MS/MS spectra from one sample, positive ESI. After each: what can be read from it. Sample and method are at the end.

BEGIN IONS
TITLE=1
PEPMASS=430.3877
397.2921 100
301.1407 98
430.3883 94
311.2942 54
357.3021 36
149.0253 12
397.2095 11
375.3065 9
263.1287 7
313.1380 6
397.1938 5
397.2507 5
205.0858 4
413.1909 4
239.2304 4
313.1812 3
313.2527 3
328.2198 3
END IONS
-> Tentative composition C25H52NO4+. This scan alone may not settle the call. Much of the strong signal is not assigned to this ion. Retention time: 150 s.

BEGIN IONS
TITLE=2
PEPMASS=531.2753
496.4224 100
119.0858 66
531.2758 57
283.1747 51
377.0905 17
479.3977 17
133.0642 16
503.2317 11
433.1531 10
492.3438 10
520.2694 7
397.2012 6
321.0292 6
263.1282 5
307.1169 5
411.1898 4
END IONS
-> Tentative composition C33H39O6+. Another ion of the same compound would help confirm this. Much of the strong signal is not assigned to this ion. Retention time: 146 s.

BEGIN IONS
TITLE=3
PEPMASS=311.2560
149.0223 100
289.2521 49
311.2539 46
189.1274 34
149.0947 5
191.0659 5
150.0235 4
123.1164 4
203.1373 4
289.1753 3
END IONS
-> Tentative composition C17H36NaO3+. Another ion of the same compound would help confirm this. Retention time: 142 s.

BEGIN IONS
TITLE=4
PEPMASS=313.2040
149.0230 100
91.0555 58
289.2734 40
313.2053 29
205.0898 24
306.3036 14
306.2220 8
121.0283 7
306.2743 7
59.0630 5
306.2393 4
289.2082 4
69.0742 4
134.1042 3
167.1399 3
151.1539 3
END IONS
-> Tentative composition C19H31NaP+. Possibly formed in the source. Much of the strong signal is not assigned to this ion. Retention time: 136 s.

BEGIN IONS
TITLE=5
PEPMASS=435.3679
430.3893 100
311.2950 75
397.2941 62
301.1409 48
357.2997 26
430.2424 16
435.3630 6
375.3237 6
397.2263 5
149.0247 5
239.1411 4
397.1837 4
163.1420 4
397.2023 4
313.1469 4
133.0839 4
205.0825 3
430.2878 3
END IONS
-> Tentative composition C24H51O6+. Another ion of the same compound would help confirm this. Much of the strong signal is not assigned to this ion. Retention time: 150 s.

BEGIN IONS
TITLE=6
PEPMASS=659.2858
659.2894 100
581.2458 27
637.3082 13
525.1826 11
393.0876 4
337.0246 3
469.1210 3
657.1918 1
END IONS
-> Tentative composition C33H50NaO8P2+. Retention time: 151 s.
Peak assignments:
- 659.2894 precursor
- 581.2458 C29H43O8P2+ (loss of C4H7Na)
- 525.1826 C25H35O8P2+
- 469.1210 C21H27O8P2+
Ranked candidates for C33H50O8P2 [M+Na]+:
- CC(C)(C)c1ccc(OP2(=O)OCC3(CO2)COP(=O)(Oc2ccc(C(C)(C)C)cc2C(C)(C)C)OC3)c(C(C)(C)C)c1 (48%)
- something else (52%)

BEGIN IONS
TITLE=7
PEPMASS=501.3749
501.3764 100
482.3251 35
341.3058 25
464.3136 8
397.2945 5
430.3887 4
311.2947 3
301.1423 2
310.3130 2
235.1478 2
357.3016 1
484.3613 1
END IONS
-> Tentative composition C26H54NaO7+. This scan alone may not settle the call. Retention time: 150 s.

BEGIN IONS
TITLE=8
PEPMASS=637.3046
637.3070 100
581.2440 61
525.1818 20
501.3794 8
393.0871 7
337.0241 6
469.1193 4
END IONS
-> Tentative composition C33H51O8P2+. Another ion of the same compound would help confirm this. Retention time: 150 s.
Peak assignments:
- 637.3070 precursor
- 581.2440 C29H43O8P2+ (loss of C4H8)
- 525.1818 C25H35O8P2+
- 469.1193 C21H27O8P2+
- 393.0871 C15H23O8P2+

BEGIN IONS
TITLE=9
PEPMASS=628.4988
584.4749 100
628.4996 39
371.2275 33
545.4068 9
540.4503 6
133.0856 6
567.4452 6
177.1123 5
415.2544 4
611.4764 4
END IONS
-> Tentative composition C32H70NO10+. This scan alone may not settle the call. Retention time: 143 s.

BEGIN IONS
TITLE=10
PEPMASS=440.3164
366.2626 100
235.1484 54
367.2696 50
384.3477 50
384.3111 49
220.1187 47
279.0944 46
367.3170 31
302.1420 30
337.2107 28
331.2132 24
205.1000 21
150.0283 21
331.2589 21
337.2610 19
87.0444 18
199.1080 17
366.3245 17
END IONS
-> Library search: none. Formula: undetermined. By mass alone: 87.0444 C4H7O2+. Retention time: 145 s.

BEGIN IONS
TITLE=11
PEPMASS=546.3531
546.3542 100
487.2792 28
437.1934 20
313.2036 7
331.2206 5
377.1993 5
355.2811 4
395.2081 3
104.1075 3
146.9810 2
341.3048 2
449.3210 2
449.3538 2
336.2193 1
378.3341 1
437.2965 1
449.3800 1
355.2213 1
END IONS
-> A weak lead: LPC 18:0 or its isomer PC O-18:0, C26H54NO7P, [M+Na]+. Retention time: 138 s.
Peak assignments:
- 546.3542 precursor
- 487.2792 C23H45NaO7P+ (loss of C3H9N)
- 378.3341 C22H45NNaO2+
- 355.2811 C19H40NaO4+
- 341.3048 C21H41O3+
- 146.9810 C2H5NaO4P+
- 104.1075 C5H14NO+

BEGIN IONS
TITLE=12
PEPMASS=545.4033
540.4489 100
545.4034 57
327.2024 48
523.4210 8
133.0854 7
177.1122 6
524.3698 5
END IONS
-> Tentative composition C28H58NaO8+. Another ion of the same compound would help confirm this. Retention time: 143 s.

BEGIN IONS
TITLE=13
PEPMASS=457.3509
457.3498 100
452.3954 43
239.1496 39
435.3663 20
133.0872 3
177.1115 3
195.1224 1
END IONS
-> C24H50NaO6+; most likely C24H50O6 as [M+Na]+. No structure assigned. Retention time: 147 s.

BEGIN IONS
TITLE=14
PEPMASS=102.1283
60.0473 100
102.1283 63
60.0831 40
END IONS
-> Tentative composition C6H16N+. Much of the strong signal is not assigned to this ion. Retention time: 141 s.

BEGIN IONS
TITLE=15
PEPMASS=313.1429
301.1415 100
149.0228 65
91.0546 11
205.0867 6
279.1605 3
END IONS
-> The ion is C19H21O4+. Retention time: 149 s.

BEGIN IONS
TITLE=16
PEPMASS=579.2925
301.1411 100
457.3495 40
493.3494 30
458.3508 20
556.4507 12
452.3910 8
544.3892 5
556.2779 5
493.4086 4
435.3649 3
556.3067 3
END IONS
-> Tentative composition C32H44NaO8+. Retention time: 148 s.

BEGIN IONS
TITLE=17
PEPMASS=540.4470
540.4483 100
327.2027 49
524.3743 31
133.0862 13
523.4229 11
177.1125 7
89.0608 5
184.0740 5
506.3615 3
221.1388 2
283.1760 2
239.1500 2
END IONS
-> C28H62NO8+; most likely C28H58O8 as [M+NH4]+. No structure assigned. Retention time: 143 s.
Peak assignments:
- 540.4483 precursor
- 523.4229 C28H59O8+ (loss of NH3)
- 327.2027 C14H31O8+
Ranked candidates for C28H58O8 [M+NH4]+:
- CCCCCCCCCCCCCCOCCOCCOCCOCCOCCOCCOCCO (41%)
- CCCCCCCCCCCCC(C)OCCOCCOCCOCCOCCOCCOCCO (in silico) (6%)
- something else (53%)

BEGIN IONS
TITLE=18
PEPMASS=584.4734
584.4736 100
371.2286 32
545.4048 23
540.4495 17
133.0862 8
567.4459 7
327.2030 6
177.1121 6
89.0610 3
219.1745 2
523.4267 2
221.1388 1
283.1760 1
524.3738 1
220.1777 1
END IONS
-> C30H66NO9+; most likely C30H62O9 as [M+NH4]+. No structure assigned. Retention time: 143 s.
Peak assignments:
- 584.4736 precursor
- 567.4459 C30H63O9+ (loss of NH3)
- 371.2286 C16H35O9+
- 327.2030 C14H31O8+
- 283.1760 C12H27O7+
- 221.1388 C10H21O5+
- 219.1745 C15H23O+
- 177.1121 C8H17O4+
- 133.0862 C6H13O3+
Ranked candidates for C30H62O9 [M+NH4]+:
- CCCCCCCCCCCCCCOCCOCCOCCOCCOCCOCCOCCOCCO (43%)
- CCCCCCCCCCCCC(C)OCCOCCOCCOCCOCCOCCOCCOCCO (in silico) (5%)
- something else (52%)

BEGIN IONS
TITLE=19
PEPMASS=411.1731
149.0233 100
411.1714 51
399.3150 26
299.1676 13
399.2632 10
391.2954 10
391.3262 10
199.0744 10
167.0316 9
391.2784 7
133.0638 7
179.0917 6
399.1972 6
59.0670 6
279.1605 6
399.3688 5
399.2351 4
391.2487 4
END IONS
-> Tentative composition C22H29ClFO4+. This scan alone may not settle the call. Retention time: 147 s.
Peak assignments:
- 411.1714 precursor
- 299.1676 C16H24FO4+
- 279.1605 C16H23O4+
- 149.0233 C8H5O3+
Ranked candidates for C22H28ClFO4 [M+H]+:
- clobetasol, CC1CC2C3CCC4=CC(=O)C=CC4(C)C3(F)C(O)CC2(C)C1(O)C(=O)CCl (12%)
- something else (88%)

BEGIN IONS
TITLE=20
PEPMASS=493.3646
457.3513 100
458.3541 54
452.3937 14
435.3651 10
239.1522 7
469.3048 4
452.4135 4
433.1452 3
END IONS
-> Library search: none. Formula candidates: C26H54O6P+ (score 0.21, explains 43%). Retention time: 148 s.

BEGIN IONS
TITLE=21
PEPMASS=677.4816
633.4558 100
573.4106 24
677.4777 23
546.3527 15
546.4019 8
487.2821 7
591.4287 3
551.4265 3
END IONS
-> Tentative composition C34H70NaO11+. Another ion of the same compound would help confirm this. Retention time: 138 s.

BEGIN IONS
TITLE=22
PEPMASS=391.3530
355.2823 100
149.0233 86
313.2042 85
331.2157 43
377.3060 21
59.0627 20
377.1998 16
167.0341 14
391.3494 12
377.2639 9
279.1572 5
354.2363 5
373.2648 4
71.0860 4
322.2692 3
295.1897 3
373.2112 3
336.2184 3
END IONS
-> Tentative composition C21H47N2O4+. Another ion of the same compound would help confirm this. Much of the strong signal is not assigned to this ion. Retention time: 137 s.

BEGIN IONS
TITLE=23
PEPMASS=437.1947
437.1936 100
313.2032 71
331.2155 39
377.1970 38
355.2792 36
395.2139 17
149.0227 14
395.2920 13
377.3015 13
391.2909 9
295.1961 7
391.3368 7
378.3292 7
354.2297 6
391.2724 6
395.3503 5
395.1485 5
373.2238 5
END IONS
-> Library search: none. Formula candidates: C22H30KN4O3+ (score 0.68, explains 47%). If right, neutral C22H30N4O3, [M+K]+. Assuming C22H30KN4O3+: fragments: 395.1485 C19H24KN4O3+, 373.2238 C20H29N4O3+. Retention time: 138 s.

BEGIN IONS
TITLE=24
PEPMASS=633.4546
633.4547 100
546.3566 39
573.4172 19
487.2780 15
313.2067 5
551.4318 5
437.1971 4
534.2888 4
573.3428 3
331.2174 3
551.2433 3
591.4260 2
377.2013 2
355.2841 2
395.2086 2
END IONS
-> Tentative composition C32H66NaO10+. Another ion of the same compound would help confirm this. Retention time: 138 s.

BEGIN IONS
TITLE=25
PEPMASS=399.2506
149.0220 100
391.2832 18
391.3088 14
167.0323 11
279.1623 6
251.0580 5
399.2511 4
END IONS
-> Tentative composition C18H40O7P+. This spectrum alone may not be enough to confirm it. Retention time: 147 s.

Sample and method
Run details: run type: pooled QC
Data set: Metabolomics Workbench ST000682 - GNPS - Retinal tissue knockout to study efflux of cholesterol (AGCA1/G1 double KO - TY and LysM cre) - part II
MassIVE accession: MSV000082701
